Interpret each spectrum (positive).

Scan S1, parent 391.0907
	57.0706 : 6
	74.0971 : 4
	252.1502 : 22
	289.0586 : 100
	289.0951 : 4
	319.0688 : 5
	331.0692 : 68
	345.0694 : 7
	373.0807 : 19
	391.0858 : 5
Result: Tentative composition C20H24BrO3+. A better scan would help confirm this. Elutes at 9.7 min.

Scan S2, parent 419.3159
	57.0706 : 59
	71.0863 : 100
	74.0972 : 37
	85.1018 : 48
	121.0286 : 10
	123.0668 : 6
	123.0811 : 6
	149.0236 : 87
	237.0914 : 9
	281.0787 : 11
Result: Likely formula C26H42O4 ([M+H]+, ion C26H43O4+). Likely class: Benzene and substituted derivatives. Confidence 0.95. Elutes at 9.6 min.
Ranked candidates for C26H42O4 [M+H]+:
Diisononyl phthalate, CC(C)CCCCCCOC(=O)c1ccccc1C(=O)OCCCCCCC(C)C 0.30
Bis(3,5,5-trimethylhexyl) phthalate, CC(CCOC(=O)c1ccccc1C(=O)OCCC(C)CC(C)(C)C)CC(C)(C)C 0.05
bis(2,4-dimethylheptyl) benzene-1,2-dicarboxylate, CCCC(C)CC(C)COC(=O)c1ccccc1C(=O)OCC(C)CC(C)CCC 0.03
other 0.62
Fragment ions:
m/z 57.0706 C4H9+
m/z 71.0863 C5H11+
m/z 85.1018 C6H13+
m/z 121.0286 C7H5O2+
m/z 123.0811 C8H11O+
m/z 149.0236 C8H5O3+

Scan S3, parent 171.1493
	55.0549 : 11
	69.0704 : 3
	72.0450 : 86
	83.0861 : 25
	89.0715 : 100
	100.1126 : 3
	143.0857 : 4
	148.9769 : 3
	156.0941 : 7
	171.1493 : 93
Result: Likely formula C9H18N2O ([M+H]+, ion C9H19N2O+). Confidence 0.90. Elutes at 9.9 min.
Ranked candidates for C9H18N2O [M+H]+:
3-Cyclohexyl-1,1-dimethylurea, CN(C)C(=O)NC1CCCCC1 0.14
other 0.86
Fragment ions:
m/z 55.0549 C4H7+
m/z 72.0450 C3H6NO+ (loss of C6H13N)
m/z 83.0861 C6H11+ (loss of C3H8N2O)
m/z 89.0715 C3H9N2O+ (loss of C6H10)
m/z 171.1493 C9H19N2O+ (precursor)

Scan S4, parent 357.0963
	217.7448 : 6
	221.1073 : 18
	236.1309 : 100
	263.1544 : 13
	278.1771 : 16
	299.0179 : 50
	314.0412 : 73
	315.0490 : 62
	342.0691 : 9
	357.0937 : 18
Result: Tentative composition C19H22BrN2+. Elutes at 10.4 min.

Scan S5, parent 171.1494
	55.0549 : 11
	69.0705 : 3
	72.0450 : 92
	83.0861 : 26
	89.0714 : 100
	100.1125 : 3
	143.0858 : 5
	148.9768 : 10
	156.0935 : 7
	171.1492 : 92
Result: Likely formula C9H18N2O ([M+H]+, ion C9H19N2O+). Confidence 0.89. Elutes at 9.7 min.
Ranked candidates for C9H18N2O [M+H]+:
3-Cyclohexyl-1,1-dimethylurea, CN(C)C(=O)NC1CCCCC1 0.14
other 0.86
Fragment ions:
m/z 55.0549 C4H7+
m/z 72.0450 C3H6NO+ (loss of C6H13N)
m/z 83.0861 C6H11+ (loss of C3H8N2O)
m/z 89.0714 C3H9N2O+ (loss of C6H10)
m/z 171.1492 C9H19N2O+ (precursor)

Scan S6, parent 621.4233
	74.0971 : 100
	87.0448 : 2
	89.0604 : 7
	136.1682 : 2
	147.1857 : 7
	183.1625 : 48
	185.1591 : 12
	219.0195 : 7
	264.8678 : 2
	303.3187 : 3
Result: Low-mass fragments fit 89.0604 C4H9O2+, 74.0971 C4H12N+. No confident formula. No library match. Elutes at 9.6 min.

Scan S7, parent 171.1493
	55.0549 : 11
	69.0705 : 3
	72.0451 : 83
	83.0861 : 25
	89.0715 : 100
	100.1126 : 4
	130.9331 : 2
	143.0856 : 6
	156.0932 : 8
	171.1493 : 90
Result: Likely formula C9H18N2O ([M+H]+, ion C9H19N2O+). Confidence 0.89. Elutes at 10.1 min.
Ranked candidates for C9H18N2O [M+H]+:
3-Cyclohexyl-1,1-dimethylurea, CN(C)C(=O)NC1CCCCC1 0.14
other 0.86
Fragment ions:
m/z 55.0549 C4H7+
m/z 72.0451 C3H6NO+ (loss of C6H13N)
m/z 83.0861 C6H11+ (loss of C3H8N2O)
m/z 89.0715 C3H9N2O+ (loss of C6H10)
m/z 100.1126 C6H14N+ (loss of C3H5NO)
m/z 171.1493 C9H19N2O+ (precursor)

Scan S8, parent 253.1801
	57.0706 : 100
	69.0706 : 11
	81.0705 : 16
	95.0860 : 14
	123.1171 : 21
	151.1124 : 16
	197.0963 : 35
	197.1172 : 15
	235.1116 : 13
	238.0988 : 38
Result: Likely formula C15H24O3 ([M+H]+, ion C15H25O3+). Confidence 0.83. Elutes at 9.7 min.
Fragment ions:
m/z 57.0706 C4H9+
m/z 69.0706 C5H9+
m/z 81.0705 C6H9+
m/z 95.0860 C7H11+
m/z 123.1171 C9H15+
m/z 151.1124 C10H15O+
m/z 197.1172 C11H17O3+ (loss of C4H8)

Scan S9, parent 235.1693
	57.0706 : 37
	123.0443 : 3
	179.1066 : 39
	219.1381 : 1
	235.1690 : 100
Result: [M+H]+ of C15H22O2, probably 3,5-Ditert-butyl-4-hydroxybenzaldehyde, CC(C)(C)c1cc(C=O)cc(C(C)(C)C)c1O. Confidence 0.88. Elutes at 10.0 min.
Ranked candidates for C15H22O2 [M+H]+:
3,5-Ditert-butyl-4-hydroxybenzaldehyde, CC(C)(C)c1cc(C=O)cc(C(C)(C)C)c1O 0.88
3,5-Di-tert-butylsalicylaldehyde, CC(C)(C)c1cc(C=O)c(O)c(C(C)(C)C)c1 0.06
other 0.06
Fragment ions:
m/z 57.0706 C4H9+ (piece *C(C)(C)C)
m/z 123.0443 C7H7O2+
m/z 179.1066 C11H15O2+ (piece *c1cc(C=O)cc(C(C)(C)C)c1O)
m/z 235.1690 C15H23O2+ (precursor)

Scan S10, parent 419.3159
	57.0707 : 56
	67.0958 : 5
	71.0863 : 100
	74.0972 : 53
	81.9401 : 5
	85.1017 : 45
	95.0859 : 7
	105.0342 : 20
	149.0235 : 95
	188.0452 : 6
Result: Likely formula C26H42O4 ([M+H]+, ion C26H43O4+). Likely class: Benzene and substituted derivatives. Confidence 0.95. Elutes at 10.1 min.
Ranked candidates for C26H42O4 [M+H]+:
Diisononyl phthalate, CC(C)CCCCCCOC(=O)c1ccccc1C(=O)OCCCCCCC(C)C 0.30
Bis(3,5,5-trimethylhexyl) phthalate, CC(CCOC(=O)c1ccccc1C(=O)OCCC(C)CC(C)(C)C)CC(C)(C)C 0.05
bis(2,4-dimethylheptyl) benzene-1,2-dicarboxylate, CCCC(C)CC(C)COC(=O)c1ccccc1C(=O)OCC(C)CC(C)CCC 0.03
other 0.62
Fragment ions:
m/z 57.0707 C4H9+
m/z 71.0863 C5H11+
m/z 85.1017 C6H13+
m/z 95.0859 C7H11+
m/z 105.0342 C7H5O+
m/z 149.0235 C8H5O3+

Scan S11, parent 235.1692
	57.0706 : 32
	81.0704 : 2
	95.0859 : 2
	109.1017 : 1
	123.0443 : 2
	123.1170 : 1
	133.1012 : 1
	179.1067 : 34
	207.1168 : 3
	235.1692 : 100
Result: Tentatively 3,5-Ditert-butyl-4-hydroxybenzaldehyde, CC(C)(C)c1cc(C=O)cc(C(C)(C)C)c1O or a related isomer (C15H22O2, [M+H]+). Confidence 0.57. Elutes at 10.1 min.
Ranked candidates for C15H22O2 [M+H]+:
3,5-Ditert-butyl-4-hydroxybenzaldehyde, CC(C)(C)c1cc(C=O)cc(C(C)(C)C)c1O 0.43
3,5-Di-tert-butylsalicylaldehyde, CC(C)(C)c1cc(C=O)c(O)c(C(C)(C)C)c1 0.06
other 0.51
Fragment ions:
m/z 57.0706 C4H9+
m/z 81.0704 C6H9+
m/z 95.0859 C7H11+
m/z 123.0443 C7H7O2+
m/z 179.1067 C11H15O2+ (loss of C4H8)
m/z 235.1692 C15H23O2+ (precursor)

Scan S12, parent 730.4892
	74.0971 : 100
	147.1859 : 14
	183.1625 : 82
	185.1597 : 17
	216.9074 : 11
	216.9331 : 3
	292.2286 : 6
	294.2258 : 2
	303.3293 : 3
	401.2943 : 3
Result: Candidate ion formulas, none certain: C42H68NO9+ 0.55. If right, neutral C42H67NO9, [M+H]+. If C42H68NO9+: fragment formulas: 292.2286 C18H30NO2+, 74.0971 C4H12N+. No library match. Elutes at 10.2 min.

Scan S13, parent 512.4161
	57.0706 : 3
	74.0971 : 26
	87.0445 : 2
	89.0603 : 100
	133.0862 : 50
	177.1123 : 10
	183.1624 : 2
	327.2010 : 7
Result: Tentative composition C26H58NO8+. Likely class: Organooxygen compounds. Confidence 0.89. Elutes at 10.4 min.
Fragment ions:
m/z 89.0603 C4H9O2+
m/z 133.0862 C6H13O3+
m/z 177.1123 C8H17O4+

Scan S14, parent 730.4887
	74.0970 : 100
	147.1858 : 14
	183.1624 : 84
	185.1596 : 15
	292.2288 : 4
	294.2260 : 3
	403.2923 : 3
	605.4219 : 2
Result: Low-mass fragments fit 74.0970 C4H12N+. Candidate ion formulas, none certain: C42H68NO9+ 0.37. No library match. Elutes at 9.8 min.

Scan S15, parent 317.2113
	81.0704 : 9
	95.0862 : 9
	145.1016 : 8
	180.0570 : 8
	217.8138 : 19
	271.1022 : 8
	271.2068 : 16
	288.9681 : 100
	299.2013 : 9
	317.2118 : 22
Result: Ion formula C20H29O3+; adduct and structure open. Elutes at 9.6 min.

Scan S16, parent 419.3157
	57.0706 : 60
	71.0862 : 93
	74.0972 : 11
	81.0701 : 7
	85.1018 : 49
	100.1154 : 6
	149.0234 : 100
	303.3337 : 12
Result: Likely formula C26H42O4 ([M+H]+, ion C26H43O4+). Likely class: Benzene and substituted derivatives. Confidence 0.97. Elutes at 10.3 min.
Ranked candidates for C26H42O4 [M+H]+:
Diisononyl phthalate, CC(C)CCCCCCOC(=O)c1ccccc1C(=O)OCCCCCCC(C)C 0.30
Bis(3,5,5-trimethylhexyl) phthalate, CC(CCOC(=O)c1ccccc1C(=O)OCCC(C)CC(C)(C)C)CC(C)(C)C 0.05
bis(2,4-dimethylheptyl) benzene-1,2-dicarboxylate, CCCC(C)CC(C)COC(=O)c1ccccc1C(=O)OCC(C)CC(C)CCC 0.03
other 0.62
Fragment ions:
m/z 57.0706 C4H9+
m/z 71.0862 C5H11+
m/z 81.0701 C6H9+
m/z 85.1018 C6H13+
m/z 149.0234 C8H5O3+

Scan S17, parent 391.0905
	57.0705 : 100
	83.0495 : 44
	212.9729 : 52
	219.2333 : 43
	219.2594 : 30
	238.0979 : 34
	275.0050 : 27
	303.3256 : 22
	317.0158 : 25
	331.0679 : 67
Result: Tentatively CCc1cc(-c2n[nH]c(C(=O)O)c2-c2ccc3c(c2)OCO3)c(O)cc1O (C19H16N2O6, [M+Na]+). Elutes at 9.9 min.

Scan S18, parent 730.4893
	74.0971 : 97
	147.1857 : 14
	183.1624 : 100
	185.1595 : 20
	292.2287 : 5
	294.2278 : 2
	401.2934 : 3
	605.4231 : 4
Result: Candidate ion formulas, none certain: C42H68NO9+ 0.75. If right, neutral C42H67NO9, [M+H]+. If C42H68NO9+: main product ions: 292.2287 C18H30NO2+, 74.0971 C4H12N+. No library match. Elutes at 9.6 min.

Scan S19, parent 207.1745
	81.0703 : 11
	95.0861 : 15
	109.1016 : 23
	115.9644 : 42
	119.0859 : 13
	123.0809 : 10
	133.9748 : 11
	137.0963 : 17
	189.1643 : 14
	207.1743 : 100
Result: Likely formula C14H22O ([M+H]+, ion C14H23O+). Confidence 0.75. Elutes at 10.1 min.
Fragment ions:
m/z 81.0703 C6H9+
m/z 95.0861 C7H11+
m/z 109.1016 C8H13+ (loss of C6H10O)
m/z 119.0859 C9H11+ (loss of C5H12O)
m/z 123.0809 C8H11O+ (loss of C6H12)
m/z 137.0963 C9H13O+ (loss of C5H10)
m/z 189.1643 C14H21+ (loss of H2O)
m/z 207.1743 C14H23O+ (precursor)

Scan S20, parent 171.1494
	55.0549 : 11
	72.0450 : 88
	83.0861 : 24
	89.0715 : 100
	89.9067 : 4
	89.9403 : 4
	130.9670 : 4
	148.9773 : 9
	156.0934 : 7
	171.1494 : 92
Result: Likely formula C9H18N2O ([M+H]+, ion C9H19N2O+). Confidence 0.89. Elutes at 9.6 min.
Ranked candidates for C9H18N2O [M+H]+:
3-Cyclohexyl-1,1-dimethylurea, CN(C)C(=O)NC1CCCCC1 0.14
other 0.86
Fragment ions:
m/z 55.0549 C4H7+
m/z 72.0450 C3H6NO+ (loss of C6H13N)
m/z 83.0861 C6H11+ (loss of C3H8N2O)
m/z 89.0715 C3H9N2O+ (loss of C6H10)
m/z 171.1494 C9H19N2O+ (precursor)

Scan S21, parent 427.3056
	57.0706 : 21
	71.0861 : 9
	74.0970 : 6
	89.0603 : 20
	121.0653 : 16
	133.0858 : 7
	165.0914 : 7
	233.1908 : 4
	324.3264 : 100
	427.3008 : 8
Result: Ion formula C24H43O6+; adduct and structure open. Some main peaks are unassigned, so the spectrum may be mixed. Elutes at 10.1 min.

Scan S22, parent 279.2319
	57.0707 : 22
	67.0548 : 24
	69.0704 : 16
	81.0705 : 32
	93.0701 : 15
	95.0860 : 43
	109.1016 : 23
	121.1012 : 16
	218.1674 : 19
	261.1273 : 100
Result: Ion formula C18H31O2+; adduct and structure open. Likely class: Fatty Acyls. Confidence 1.00. Elutes at 10.0 min.
Fragment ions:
m/z 57.0707 C4H9+
m/z 67.0548 C5H7+
m/z 69.0704 C5H9+
m/z 81.0705 C6H9+
m/z 93.0701 C7H9+
m/z 95.0860 C7H11+
m/z 109.1016 C8H13+
m/z 121.1012 C9H13+
m/z 218.1674 C15H22O+•

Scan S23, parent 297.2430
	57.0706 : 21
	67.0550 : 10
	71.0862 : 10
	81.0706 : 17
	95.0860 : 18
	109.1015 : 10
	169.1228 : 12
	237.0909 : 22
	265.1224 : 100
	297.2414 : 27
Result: Ion formula C18H33O3+; adduct and structure open. Elutes at 10.3 min.

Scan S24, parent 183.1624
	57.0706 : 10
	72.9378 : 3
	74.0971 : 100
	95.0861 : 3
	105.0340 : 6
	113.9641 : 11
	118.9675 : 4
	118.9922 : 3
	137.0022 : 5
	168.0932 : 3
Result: Low-mass fragments fit 74.0971 C4H12N+. No confident formula. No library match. Elutes at 9.6 min.

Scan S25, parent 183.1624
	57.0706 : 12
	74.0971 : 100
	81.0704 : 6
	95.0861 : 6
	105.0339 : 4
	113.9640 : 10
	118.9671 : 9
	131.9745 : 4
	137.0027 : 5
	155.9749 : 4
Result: Low-mass fragments fit 74.0971 C4H12N+. No confident formula. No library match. Elutes at 9.9 min.

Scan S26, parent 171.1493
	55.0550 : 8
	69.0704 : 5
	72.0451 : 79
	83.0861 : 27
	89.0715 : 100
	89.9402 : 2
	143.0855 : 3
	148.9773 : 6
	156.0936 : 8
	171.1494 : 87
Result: Likely formula C9H18N2O ([M+H]+, ion C9H19N2O+). Confidence 0.89. Elutes at 9.8 min.
Ranked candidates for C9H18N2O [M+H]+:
3-Cyclohexyl-1,1-dimethylurea, CN(C)C(=O)NC1CCCCC1 0.14
other 0.86
Fragment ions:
m/z 55.0550 C4H7+
m/z 69.0704 C5H9+
m/z 72.0451 C3H6NO+ (loss of C6H13N)
m/z 83.0861 C6H11+ (loss of C3H8N2O)
m/z 89.0715 C3H9N2O+ (loss of C6H10)
m/z 171.1494 C9H19N2O+ (precursor)

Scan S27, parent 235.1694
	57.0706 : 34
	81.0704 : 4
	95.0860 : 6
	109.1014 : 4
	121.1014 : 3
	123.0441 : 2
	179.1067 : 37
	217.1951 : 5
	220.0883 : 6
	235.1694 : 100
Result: Ion formula C15H23O2+; adduct and structure open. A better scan would help confirm this. Confidence 0.98. Elutes at 10.3 min.
Fragment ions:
m/z 57.0706 C4H9+
m/z 81.0704 C6H9+
m/z 95.0860 C7H11+
m/z 109.1014 C8H13+
m/z 121.1014 C9H13+
m/z 123.0441 C7H7O2+
m/z 179.1067 C11H15O2+ (loss of C4H8)
m/z 235.1694 C15H23O2+ (precursor)

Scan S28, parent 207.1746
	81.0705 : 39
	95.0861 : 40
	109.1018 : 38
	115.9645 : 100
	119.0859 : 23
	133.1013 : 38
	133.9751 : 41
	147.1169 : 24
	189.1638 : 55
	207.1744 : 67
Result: Likely formula C14H22O ([M+H]+, ion C14H23O+). Confidence 0.86. Elutes at 9.6 min.
Fragment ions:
m/z 81.0705 C6H9+
m/z 95.0861 C7H11+
m/z 109.1018 C8H13+ (loss of C6H10O)
m/z 119.0859 C9H11+ (loss of C5H12O)
m/z 133.1013 C10H13+ (loss of C4H10O)
m/z 147.1169 C11H15+ (loss of C3H8O)
m/z 189.1638 C14H21+ (loss of H2O)
m/z 207.1744 C14H23O+ (precursor)

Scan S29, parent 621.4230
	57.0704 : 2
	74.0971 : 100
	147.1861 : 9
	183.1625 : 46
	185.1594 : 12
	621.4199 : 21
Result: Low-mass fragments fit 74.0971 C4H12N+. Candidate ion formulas, none certain: C33H57N4O7+ 0.13. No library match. Elutes at 9.6 min.

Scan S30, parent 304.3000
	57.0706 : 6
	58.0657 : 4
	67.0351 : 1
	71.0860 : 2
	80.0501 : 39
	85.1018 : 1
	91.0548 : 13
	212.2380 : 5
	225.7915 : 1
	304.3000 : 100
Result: [M]+ of C21H38N; probably Benzododecinium, CCCCCCCCCCCC[N+](C)(C)Cc1ccccc1 or a near isomer. Confidence 0.70. Elutes at 10.2 min.
Ranked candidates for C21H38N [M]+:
Benzododecinium, CCCCCCCCCCCC[N+](C)(C)Cc1ccccc1 0.70
Cetylpyridinium, CCCCCCCCCCCCCCCC[n+]1ccccc1 0.06
other 0.24
Fragment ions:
m/z 57.0706 C4H9+
m/z 58.0657 C3H8N+
m/z 71.0860 C5H11+
m/z 80.0501 C5H6N+
m/z 91.0548 C7H7+
m/z 212.2380 C14H30N+ (loss of C7H8)
m/z 304.3000 C21H38N+ (precursor)

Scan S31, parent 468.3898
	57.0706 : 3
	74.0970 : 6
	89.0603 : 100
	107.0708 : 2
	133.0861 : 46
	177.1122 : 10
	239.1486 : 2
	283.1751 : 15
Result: Likely formula C24H50O7 ([M+NH4]+, ion C24H54NO7+). Likely class: Organooxygen compounds. Confidence 0.83. Elutes at 10.4 min.
Ranked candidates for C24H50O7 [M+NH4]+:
Hexaethylene glycol monododecyl ether, CCCCCCCCCCCCOCCOCCOCCOCCOCCOCCO 0.38
CCCCCCCCCCC(C)OCCOCCOCCOCCOCCOCCO (in silico) 0.05
other 0.57

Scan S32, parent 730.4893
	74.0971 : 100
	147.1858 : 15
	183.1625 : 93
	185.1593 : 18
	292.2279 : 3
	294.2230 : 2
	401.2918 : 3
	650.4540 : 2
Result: Low-mass fragments fit 74.0971 C4H12N+. Candidate ion formulas, none certain: C42H68NO9+ 0.72. If right, neutral C42H67NO9, [M+H]+. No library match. Elutes at 9.7 min.

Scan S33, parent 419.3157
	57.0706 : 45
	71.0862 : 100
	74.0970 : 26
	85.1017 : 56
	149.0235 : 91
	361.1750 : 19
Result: Likely formula C26H42O4 ([M+H]+, ion C26H43O4+). Likely class: Benzene and substituted derivatives. Confidence 0.97. Elutes at 9.7 min.
Ranked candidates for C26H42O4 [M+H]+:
Diisononyl phthalate, CC(C)CCCCCCOC(=O)c1ccccc1C(=O)OCCCCCCC(C)C 0.30
Bis(3,5,5-trimethylhexyl) phthalate, CC(CCOC(=O)c1ccccc1C(=O)OCCC(C)CC(C)(C)C)CC(C)(C)C 0.05
bis(2,4-dimethylheptyl) benzene-1,2-dicarboxylate, CCCC(C)CC(C)COC(=O)c1ccccc1C(=O)OCC(C)CC(C)CCC 0.03
other 0.62
Fragment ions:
m/z 57.0706 C4H9+
m/z 71.0862 C5H11+
m/z 85.1017 C6H13+
m/z 149.0235 C8H5O3+

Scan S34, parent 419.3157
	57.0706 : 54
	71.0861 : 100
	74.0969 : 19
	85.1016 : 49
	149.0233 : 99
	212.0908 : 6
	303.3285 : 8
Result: Likely formula C26H42O4 ([M+H]+, ion C26H43O4+). Likely class: Benzene and substituted derivatives. Confidence 0.97. Elutes at 9.8 min.
Ranked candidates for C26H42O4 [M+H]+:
Diisononyl phthalate, CC(C)CCCCCCOC(=O)c1ccccc1C(=O)OCCCCCCC(C)C 0.30
Bis(3,5,5-trimethylhexyl) phthalate, CC(CCOC(=O)c1ccccc1C(=O)OCCC(C)CC(C)(C)C)CC(C)(C)C 0.05
bis(2,4-dimethylheptyl) benzene-1,2-dicarboxylate, CCCC(C)CC(C)COC(=O)c1ccccc1C(=O)OCC(C)CC(C)CCC 0.03
other 0.62
Fragment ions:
m/z 57.0706 C4H9+
m/z 71.0861 C5H11+
m/z 85.1016 C6H13+
m/z 149.0233 C8H5O3+

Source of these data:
Source given for the study: environmental samples
Acquired on: Q Exactive HF
Preparation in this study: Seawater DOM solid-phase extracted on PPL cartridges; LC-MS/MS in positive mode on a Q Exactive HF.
Sample metadata: setting: incubation experiment E1; method: LC-MS/MS positive mode, Q Exactive HF; material: seawater dissolved organic matter; extract: PPL solid-phase extraction
Study: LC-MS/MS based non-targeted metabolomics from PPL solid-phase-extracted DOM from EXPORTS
Keywords: DOM, LC-MS/MS
